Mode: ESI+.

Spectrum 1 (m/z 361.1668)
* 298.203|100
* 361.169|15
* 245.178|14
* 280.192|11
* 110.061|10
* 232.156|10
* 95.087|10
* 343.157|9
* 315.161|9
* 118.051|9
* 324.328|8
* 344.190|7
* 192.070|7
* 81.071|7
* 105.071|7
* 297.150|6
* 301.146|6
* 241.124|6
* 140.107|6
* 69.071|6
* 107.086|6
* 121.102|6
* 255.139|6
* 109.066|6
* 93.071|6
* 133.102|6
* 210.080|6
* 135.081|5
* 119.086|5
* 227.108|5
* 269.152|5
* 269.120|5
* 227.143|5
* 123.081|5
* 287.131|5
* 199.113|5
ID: Ion C20H25O6+, likely [M+H]+ of C20H24O6; structure open. Much of the strong signal is not assigned to this ion. Elutes at 6.0 min.

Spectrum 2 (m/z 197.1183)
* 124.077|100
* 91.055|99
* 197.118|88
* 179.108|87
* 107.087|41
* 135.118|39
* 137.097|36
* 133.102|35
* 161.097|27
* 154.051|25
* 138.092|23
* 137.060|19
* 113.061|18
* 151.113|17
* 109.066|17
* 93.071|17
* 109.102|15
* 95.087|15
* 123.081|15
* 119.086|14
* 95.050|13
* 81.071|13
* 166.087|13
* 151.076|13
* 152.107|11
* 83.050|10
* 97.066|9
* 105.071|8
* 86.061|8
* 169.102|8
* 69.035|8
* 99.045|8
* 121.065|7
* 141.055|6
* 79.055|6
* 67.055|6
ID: [M+H]+ of C11H16O3, probably Loliolide, CC1(C)CC(O)CC2(C)OC(=O)C=C12. Likely class: Benzofurans. Estimated probability 0.78. Elutes at 5.7 min.
Candidates for C11H16O3 [M+H]+, with the chance of each: Loliolide, CC1(C)CC(O)CC2(C)OC(=O)C=C12 0.78; none of these 0.22
Assigned peaks: m/z 67.055 C5H7+; m/z 69.035 C4H5O+; m/z 79.055 C6H7+; m/z 81.071 C6H9+; m/z 83.050 C5H7O+; m/z 91.055 C7H7+; m/z 93.071 C7H9+; m/z 95.050 C6H7O+; m/z 95.087 C7H11+; m/z 97.066 C6H9O+; m/z 99.045 C5H7O2+; m/z 105.071 C8H9+; m/z 107.087 C8H11+; m/z 109.066 C7H9O+; m/z 109.102 C8H13+; m/z 113.061 C6H9O2+; m/z 119.086 C9H11+; m/z 121.065 C8H9O+; m/z 135.118 C10H15+; m/z 137.060 C8H9O2+; m/z 137.097 C9H13O+; m/z 141.055 C7H9O3+; m/z 151.076 C9H11O2+; m/z 151.113 C10H15O+; m/z 161.097 C11H13O+; m/z 179.108 C11H15O2+; m/z 197.118 C11H17O3+ (precursor)

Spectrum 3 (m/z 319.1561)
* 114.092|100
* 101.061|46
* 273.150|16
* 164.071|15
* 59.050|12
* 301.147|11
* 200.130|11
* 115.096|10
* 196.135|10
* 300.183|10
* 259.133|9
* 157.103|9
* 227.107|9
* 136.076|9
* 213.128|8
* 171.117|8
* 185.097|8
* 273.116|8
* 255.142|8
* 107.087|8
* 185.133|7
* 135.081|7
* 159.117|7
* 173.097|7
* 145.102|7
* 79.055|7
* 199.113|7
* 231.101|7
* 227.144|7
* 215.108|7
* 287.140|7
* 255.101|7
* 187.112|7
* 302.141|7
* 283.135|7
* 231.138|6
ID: Ion C18H23O5+, likely [M+H]+ of C18H22O5; structure open. Elutes at 5.7 min.

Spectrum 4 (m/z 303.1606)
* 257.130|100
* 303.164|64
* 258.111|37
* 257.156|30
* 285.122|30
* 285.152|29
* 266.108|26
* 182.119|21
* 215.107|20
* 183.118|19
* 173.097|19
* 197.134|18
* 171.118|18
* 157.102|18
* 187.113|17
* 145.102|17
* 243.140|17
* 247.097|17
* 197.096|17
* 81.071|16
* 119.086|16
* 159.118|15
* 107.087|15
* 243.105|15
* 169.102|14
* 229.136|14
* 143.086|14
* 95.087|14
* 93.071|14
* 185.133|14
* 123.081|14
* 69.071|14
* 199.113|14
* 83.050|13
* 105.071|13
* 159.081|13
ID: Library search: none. Formula: undetermined. Mass differences fit CH2O2 to 257.156, C2H4O2 to 243.140, C5H8O4 to 171.118, C6H10O4 to 157.102. Low-mass fragments fit 171.118 C13H15+, 169.102 C13H13+, 159.118 C12H15+, 157.102 C12H13+, 145.102 C11H13+, 143.086 C11H11+, 119.086 C9H11+, 107.087 C8H11+, 105.071 C8H9+, 95.087 C7H11+, 93.071 C7H9+, 83.050 C5H7O+, 81.071 C6H9+, 69.071 C5H9+. Elutes at 6.1 min.

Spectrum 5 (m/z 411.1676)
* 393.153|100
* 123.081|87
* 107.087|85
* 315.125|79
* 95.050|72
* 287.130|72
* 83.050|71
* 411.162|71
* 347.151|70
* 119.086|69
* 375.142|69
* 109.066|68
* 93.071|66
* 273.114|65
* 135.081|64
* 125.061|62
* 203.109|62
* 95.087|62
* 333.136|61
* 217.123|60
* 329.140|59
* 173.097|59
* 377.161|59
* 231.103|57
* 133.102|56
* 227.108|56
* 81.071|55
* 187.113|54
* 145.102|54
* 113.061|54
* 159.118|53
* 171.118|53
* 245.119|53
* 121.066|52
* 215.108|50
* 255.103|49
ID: Ion formula probably C20H27O9+. Estimated probability 0.57. Elutes at 6.0 min.
Assigned peaks: m/z 81.071 C6H9+; m/z 83.050 C5H7O+; m/z 93.071 C7H9+; m/z 95.050 C6H7O+; m/z 95.087 C7H11+; m/z 107.087 C8H11+; m/z 109.066 C7H9O+; m/z 113.061 C6H9O2+; m/z 119.086 C9H11+; m/z 121.066 C8H9O+; m/z 125.061 C7H9O2+; m/z 145.102 C11H13+; m/z 159.118 C12H15+; m/z 171.118 C13H15+; m/z 173.097 C12H13O+; m/z 187.113 C13H15O+; m/z 203.109 C13H15O2+; m/z 215.108 C14H15O2+; m/z 217.123 C14H17O2+; m/z 227.108 C15H15O2+; m/z 231.103 C14H15O3+; m/z 245.119 C15H17O3+; m/z 273.114 C16H17O4+; m/z 287.130 C17H19O4+; m/z 315.125 C18H19O5+; m/z 329.140 C19H21O5+; m/z 333.136 C18H21O6+; m/z 347.151 C19H23O6+

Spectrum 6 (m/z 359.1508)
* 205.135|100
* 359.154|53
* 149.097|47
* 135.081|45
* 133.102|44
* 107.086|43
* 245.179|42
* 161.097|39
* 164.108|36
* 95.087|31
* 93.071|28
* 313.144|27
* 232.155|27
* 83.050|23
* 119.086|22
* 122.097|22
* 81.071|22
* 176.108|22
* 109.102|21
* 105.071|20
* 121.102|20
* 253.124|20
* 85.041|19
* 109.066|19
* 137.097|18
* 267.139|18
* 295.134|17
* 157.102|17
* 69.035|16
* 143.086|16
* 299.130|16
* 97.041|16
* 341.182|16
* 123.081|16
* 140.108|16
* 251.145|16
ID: Ion C20H23O6+, likely [M+H]+ of C20H22O6; structure open. Estimated probability 0.76. Elutes at 6.0 min.
Assigned peaks: m/z 69.035 C4H5O+; m/z 81.071 C6H9+; m/z 83.050 C5H7O+; m/z 93.071 C7H9+; m/z 95.087 C7H11+; m/z 105.071 C8H9+; m/z 107.086 C8H11+; m/z 109.066 C7H9O+; m/z 109.102 C8H13+; m/z 119.086 C9H11+; m/z 137.097 C9H13O+; m/z 143.086 C11H11+; m/z 149.097 C10H13O+; m/z 157.102 C12H13+; m/z 161.097 C11H13O+; m/z 251.145 C18H19O+; m/z 253.124 C17H17O2+; m/z 267.139 C18H19O2+; m/z 295.134 C19H19O3+; m/z 299.130 C18H19O4+; m/z 313.144 C19H21O4+; m/z 359.154 C20H23O6+ (precursor)

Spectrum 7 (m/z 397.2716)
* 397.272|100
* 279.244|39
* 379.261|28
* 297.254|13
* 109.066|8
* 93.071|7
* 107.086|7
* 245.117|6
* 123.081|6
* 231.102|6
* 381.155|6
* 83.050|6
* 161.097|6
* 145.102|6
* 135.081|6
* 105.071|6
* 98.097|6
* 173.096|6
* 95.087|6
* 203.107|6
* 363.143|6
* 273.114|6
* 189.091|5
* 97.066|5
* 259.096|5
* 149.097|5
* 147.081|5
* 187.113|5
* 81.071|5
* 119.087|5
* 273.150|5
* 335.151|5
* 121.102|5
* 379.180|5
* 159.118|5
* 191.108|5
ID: Ion formula probably C21H37N2O5+. This scan alone may not settle the call. Estimated probability 0.66. Elutes at 6.0 min.
Assigned peaks: m/z 81.071 C6H9+; m/z 83.050 C5H7O+; m/z 93.071 C7H9+; m/z 95.087 C7H11+; m/z 97.066 C6H9O+; m/z 98.097 C6H12N+; m/z 105.071 C8H9+; m/z 107.086 C8H11+; m/z 109.066 C7H9O+; m/z 119.087 C9H11+; m/z 145.102 C11H13+; m/z 147.081 C10H11O+; m/z 149.097 C10H13O+; m/z 159.118 C12H15+; m/z 161.097 C11H13O+; m/z 187.113 C13H15O+; m/z 191.108 C12H15O2+; m/z 203.107 C13H15O2+; m/z 279.244 C17H31N2O+; m/z 297.254 C17H33N2O2+; m/z 379.261 C21H35N2O4+; m/z 397.272 C21H37N2O5+ (precursor)

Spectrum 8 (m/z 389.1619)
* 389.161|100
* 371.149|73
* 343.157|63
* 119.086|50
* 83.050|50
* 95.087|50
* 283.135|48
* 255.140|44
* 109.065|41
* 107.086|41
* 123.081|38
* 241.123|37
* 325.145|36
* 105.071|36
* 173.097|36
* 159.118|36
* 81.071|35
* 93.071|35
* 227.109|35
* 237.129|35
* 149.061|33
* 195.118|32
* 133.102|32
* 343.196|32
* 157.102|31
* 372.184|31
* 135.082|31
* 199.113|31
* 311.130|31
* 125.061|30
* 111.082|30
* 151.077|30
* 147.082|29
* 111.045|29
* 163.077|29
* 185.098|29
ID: Ion C21H25O7+, likely [M+H]+ of C21H24O7; structure open. Estimated probability 0.71. Elutes at 6.1 min.
Assigned peaks: m/z 81.071 C6H9+; m/z 83.050 C5H7O+; m/z 93.071 C7H9+; m/z 95.087 C7H11+; m/z 105.071 C8H9+; m/z 107.086 C8H11+; m/z 109.065 C7H9O+; m/z 111.045 C6H7O2+; m/z 111.082 C7H11O+; m/z 119.086 C9H11+; m/z 125.061 C7H9O2+; m/z 147.082 C10H11O+; m/z 149.061 C9H9O2+; m/z 151.077 C9H11O2+; m/z 157.102 C12H13+; m/z 159.118 C12H15+; m/z 163.077 C10H11O2+; m/z 173.097 C12H13O+; m/z 185.098 C13H13O+; m/z 195.118 C15H15+; m/z 199.113 C14H15O+; m/z 227.109 C15H15O2+; m/z 237.129 C17H17O+; m/z 241.123 C16H17O2+; m/z 255.140 C17H19O2+; m/z 283.135 C18H19O3+; m/z 311.130 C19H19O4+; m/z 325.145 C20H21O4+; m/z 343.157 C20H23O5+; m/z 389.161 C21H25O7+ (precursor)

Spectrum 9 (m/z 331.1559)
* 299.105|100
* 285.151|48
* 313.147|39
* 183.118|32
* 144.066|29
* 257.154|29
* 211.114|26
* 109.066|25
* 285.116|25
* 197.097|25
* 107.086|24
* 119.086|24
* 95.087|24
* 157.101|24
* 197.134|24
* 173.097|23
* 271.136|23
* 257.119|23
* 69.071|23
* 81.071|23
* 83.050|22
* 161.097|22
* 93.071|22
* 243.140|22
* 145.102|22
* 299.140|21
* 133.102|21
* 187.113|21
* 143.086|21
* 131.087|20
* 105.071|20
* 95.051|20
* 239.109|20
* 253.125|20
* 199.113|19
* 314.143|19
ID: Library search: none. Formula: undetermined. Mass differences fit CH2O2 to 285.151, C2H4O2 to 271.136, C5H8O4 to 199.113. Low-mass fragments fit 157.101 C12H13+, 145.102 C11H13+, 143.086 C11H11+, 131.087 C10H11+, 119.086 C9H11+, 109.066 C7H9O+, 107.086 C8H11+, 105.071 C8H9+, 95.087 C7H11+, 95.051 C6H7O+, 93.071 C7H9+, 83.050 C5H7O+, 81.071 C6H9+, 69.071 C5H9+. Elutes at 5.9 min.

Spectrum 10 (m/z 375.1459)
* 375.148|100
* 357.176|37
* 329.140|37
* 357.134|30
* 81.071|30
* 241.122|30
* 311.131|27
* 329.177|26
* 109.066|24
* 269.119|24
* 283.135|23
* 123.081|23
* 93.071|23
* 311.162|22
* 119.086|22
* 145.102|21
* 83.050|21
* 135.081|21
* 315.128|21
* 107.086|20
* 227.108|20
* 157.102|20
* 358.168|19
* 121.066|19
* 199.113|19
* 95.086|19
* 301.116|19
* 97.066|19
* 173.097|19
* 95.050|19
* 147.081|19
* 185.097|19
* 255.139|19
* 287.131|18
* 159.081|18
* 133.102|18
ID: Ion C20H23O7+, likely [M+H]+ of C20H22O7; structure open. Estimated probability 0.95. Elutes at 5.8 min.
Assigned peaks: m/z 81.071 C6H9+; m/z 83.050 C5H7O+; m/z 93.071 C7H9+; m/z 95.050 C6H7O+; m/z 95.086 C7H11+; m/z 97.066 C6H9O+; m/z 107.086 C8H11+; m/z 109.066 C7H9O+; m/z 119.086 C9H11+; m/z 121.066 C8H9O+; m/z 145.102 C11H13+; m/z 147.081 C10H11O+; m/z 157.102 C12H13+; m/z 159.081 C11H11O+; m/z 173.097 C12H13O+; m/z 185.097 C13H13O+; m/z 199.113 C14H15O+; m/z 227.108 C15H15O2+; m/z 255.139 C17H19O2+; m/z 269.119 C17H17O3+; m/z 283.135 C18H19O3+; m/z 287.131 C17H19O4+; m/z 311.131 C19H19O4+; m/z 329.140 C19H21O5+; m/z 357.134 C20H21O6+; m/z 375.148 C20H23O7+ (precursor)

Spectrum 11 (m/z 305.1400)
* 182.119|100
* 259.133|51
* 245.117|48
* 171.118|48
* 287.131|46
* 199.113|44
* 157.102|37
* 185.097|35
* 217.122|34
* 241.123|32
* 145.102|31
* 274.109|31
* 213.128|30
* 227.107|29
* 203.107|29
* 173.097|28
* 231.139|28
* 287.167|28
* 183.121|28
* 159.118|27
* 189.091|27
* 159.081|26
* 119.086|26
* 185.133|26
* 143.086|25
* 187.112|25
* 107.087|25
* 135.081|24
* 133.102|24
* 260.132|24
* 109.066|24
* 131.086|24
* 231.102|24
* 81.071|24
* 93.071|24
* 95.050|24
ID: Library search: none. Formula: undetermined. Mass differences fit H2O to 287.131, CH2O2 + H2O to 241.123, C2H2O3 to 231.139, C5H8O4 to 173.097. Low-mass fragments fit 171.118 C13H15+, 159.118 C12H15+, 157.102 C12H13+, 145.102 C11H13+, 143.086 C11H11+, 131.086 C10H11+, 119.086 C9H11+, 109.066 C7H9O+, 107.087 C8H11+, 95.050 C6H7O+, 93.071 C7H9+, 81.071 C6H9+. Elutes at 5.7 min.

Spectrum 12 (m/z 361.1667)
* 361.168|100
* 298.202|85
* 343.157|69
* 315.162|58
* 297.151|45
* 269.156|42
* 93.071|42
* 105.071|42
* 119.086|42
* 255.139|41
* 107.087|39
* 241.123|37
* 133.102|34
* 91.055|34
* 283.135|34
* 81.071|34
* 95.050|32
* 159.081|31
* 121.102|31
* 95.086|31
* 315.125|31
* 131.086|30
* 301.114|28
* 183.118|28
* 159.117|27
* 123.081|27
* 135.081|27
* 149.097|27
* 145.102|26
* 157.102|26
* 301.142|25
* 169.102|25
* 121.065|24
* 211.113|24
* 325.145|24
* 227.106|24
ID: Ion formula C20H25O6+; adduct and structure open. Estimated probability 1.00. Elutes at 6.1 min.
Assigned peaks: m/z 81.071 C6H9+; m/z 91.055 C7H7+; m/z 93.071 C7H9+; m/z 95.050 C6H7O+; m/z 95.086 C7H11+; m/z 105.071 C8H9+; m/z 107.087 C8H11+; m/z 119.086 C9H11+; m/z 121.065 C8H9O+; m/z 131.086 C10H11+; m/z 145.102 C11H13+; m/z 149.097 C10H13O+; m/z 157.102 C12H13+; m/z 159.081 C11H11O+; m/z 159.117 C12H15+; m/z 169.102 C13H13+; m/z 183.118 C14H15+; m/z 211.113 C15H15O+; m/z 241.123 C16H17O2+; m/z 255.139 C17H19O2+; m/z 269.156 C18H21O2+; m/z 283.135 C18H19O3+; m/z 297.151 C19H21O3+; m/z 315.125 C18H19O5+; m/z 315.162 C19H23O4+; m/z 325.145 C20H21O4+; m/z 343.157 C20H23O5+; m/z 361.168 C20H25O6+ (precursor)

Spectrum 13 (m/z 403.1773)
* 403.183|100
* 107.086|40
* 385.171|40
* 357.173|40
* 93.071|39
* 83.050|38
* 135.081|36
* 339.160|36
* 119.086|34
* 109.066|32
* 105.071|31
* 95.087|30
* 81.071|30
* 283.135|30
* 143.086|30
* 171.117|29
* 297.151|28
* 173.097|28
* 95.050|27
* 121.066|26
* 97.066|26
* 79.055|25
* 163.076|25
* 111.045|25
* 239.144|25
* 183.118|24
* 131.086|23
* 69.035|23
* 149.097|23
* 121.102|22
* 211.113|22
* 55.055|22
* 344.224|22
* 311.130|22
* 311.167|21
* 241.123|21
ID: Ion C22H27O7+, likely [M+H]+ of C22H26O7; structure open. Estimated probability 0.86. Elutes at 6.0 min.
Assigned peaks: m/z 55.055 C4H7+; m/z 69.035 C4H5O+; m/z 79.055 C6H7+; m/z 81.071 C6H9+; m/z 83.050 C5H7O+; m/z 93.071 C7H9+; m/z 95.050 C6H7O+; m/z 95.087 C7H11+; m/z 97.066 C6H9O+; m/z 105.071 C8H9+; m/z 107.086 C8H11+; m/z 109.066 C7H9O+; m/z 111.045 C6H7O2+; m/z 119.086 C9H11+; m/z 121.066 C8H9O+; m/z 131.086 C10H11+; m/z 143.086 C11H11+; m/z 149.097 C10H13O+; m/z 163.076 C10H11O2+; m/z 171.117 C13H15+; m/z 173.097 C12H13O+; m/z 183.118 C14H15+; m/z 211.113 C15H15O+; m/z 239.144 C17H19O+; m/z 241.123 C16H17O2+; m/z 283.135 C18H19O3+; m/z 297.151 C19H21O3+; m/z 311.130 C19H19O4+; m/z 311.167 C20H23O3+; m/z 339.160 C21H23O4+; m/z 357.173 C21H25O5+

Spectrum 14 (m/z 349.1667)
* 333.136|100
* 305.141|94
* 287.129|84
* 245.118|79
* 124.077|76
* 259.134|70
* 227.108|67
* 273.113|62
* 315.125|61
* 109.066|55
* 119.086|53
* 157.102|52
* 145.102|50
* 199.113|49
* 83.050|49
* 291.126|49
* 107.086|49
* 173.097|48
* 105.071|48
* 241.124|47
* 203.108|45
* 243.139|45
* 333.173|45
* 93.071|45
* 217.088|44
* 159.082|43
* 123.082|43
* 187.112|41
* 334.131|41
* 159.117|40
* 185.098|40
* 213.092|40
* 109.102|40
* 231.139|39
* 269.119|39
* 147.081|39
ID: Ion C19H25O6+, likely [M+H]+ of C19H24O6; structure open. Estimated probability 0.77. Elutes at 5.7 min.
Assigned peaks: m/z 83.050 C5H7O+; m/z 93.071 C7H9+; m/z 105.071 C8H9+; m/z 107.086 C8H11+; m/z 109.066 C7H9O+; m/z 109.102 C8H13+; m/z 119.086 C9H11+; m/z 145.102 C11H13+; m/z 147.081 C10H11O+; m/z 157.102 C12H13+; m/z 159.082 C11H11O+; m/z 159.117 C12H15+; m/z 173.097 C12H13O+; m/z 185.098 C13H13O+; m/z 187.112 C13H15O+; m/z 199.113 C14H15O+; m/z 203.108 C13H15O2+; m/z 213.092 C14H13O2+; m/z 217.088 C13H13O3+; m/z 227.108 C15H15O2+; m/z 231.139 C15H19O2+; m/z 241.124 C16H17O2+; m/z 243.139 C16H19O2+; m/z 245.118 C15H17O3+; m/z 259.134 C16H19O3+; m/z 269.119 C17H17O3+; m/z 273.113 C16H17O4+; m/z 287.129 C17H19O4+; m/z 291.126 C16H19O5+; m/z 305.141 C17H21O5+; m/z 315.125 C18H19O5+; m/z 333.136 C18H21O6+

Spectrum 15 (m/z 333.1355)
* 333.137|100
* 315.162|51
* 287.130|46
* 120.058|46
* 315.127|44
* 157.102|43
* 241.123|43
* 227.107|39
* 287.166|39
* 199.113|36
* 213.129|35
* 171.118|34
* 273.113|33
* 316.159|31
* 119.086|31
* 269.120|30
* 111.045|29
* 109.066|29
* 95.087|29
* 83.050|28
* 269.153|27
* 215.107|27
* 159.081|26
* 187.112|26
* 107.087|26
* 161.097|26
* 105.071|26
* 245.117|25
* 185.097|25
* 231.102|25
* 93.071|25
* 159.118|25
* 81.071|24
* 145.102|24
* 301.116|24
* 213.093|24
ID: Ion formula probably C18H21O6+. Estimated probability 0.80. Elutes at 5.7 min.
Assigned peaks: m/z 81.071 C6H9+; m/z 83.050 C5H7O+; m/z 93.071 C7H9+; m/z 95.087 C7H11+; m/z 105.071 C8H9+; m/z 107.087 C8H11+; m/z 109.066 C7H9O+; m/z 111.045 C6H7O2+; m/z 119.086 C9H11+; m/z 120.058 C8H8O+•; m/z 145.102 C11H13+; m/z 157.102 C12H13+; m/z 159.081 C11H11O+; m/z 159.118 C12H15+; m/z 161.097 C11H13O+; m/z 171.118 C13H15+; m/z 185.097 C13H13O+; m/z 187.112 C13H15O+; m/z 199.113 C14H15O+; m/z 213.093 C14H13O2+; m/z 213.129 C15H17O+; m/z 215.107 C14H15O2+; m/z 227.107 C15H15O2+; m/z 231.102 C14H15O3+; m/z 241.123 C16H17O2+; m/z 269.120 C17H17O3+; m/z 273.113 C16H17O4+; m/z 287.130 C17H19O4+; m/z 333.137 C18H21O6+ (precursor)

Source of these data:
Listed for the study as a whole: Synechococcus, environmental samples
MS platform: Q Exactive
Method: Pos mode, MS2
Study: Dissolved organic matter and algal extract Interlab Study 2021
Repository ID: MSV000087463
